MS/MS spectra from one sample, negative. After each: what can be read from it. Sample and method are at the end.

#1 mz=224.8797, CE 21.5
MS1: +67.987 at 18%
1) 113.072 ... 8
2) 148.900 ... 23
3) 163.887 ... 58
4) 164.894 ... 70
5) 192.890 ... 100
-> Reads as inorganic or metal-containing ion. RT = 1086 s

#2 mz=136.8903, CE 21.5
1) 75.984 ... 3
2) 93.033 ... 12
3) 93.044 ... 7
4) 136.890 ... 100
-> Reads as inorganic or metal-containing ion. A better scan would help confirm this. RT = 1087 s

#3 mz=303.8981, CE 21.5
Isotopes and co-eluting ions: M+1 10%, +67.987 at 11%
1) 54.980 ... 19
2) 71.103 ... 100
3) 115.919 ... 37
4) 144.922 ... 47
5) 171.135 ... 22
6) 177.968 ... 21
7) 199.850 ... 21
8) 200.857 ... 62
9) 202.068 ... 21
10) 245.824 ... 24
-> Reads as inorganic or metal-containing ion. RT = 1089 s

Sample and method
Organism: Solanum lycopersicum
MS platform: Thermo Q Exactive Plus Orbitrap
Preparation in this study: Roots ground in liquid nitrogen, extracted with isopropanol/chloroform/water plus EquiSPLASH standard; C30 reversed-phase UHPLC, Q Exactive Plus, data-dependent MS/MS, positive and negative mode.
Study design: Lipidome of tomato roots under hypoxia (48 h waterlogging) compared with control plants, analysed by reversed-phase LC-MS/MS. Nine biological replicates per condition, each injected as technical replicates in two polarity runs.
Method: C30 reversed phase, negative mode
Material: roots
Treatment: hypoxia (48 h waterlogging)
Strain: Moneymaker
Extract: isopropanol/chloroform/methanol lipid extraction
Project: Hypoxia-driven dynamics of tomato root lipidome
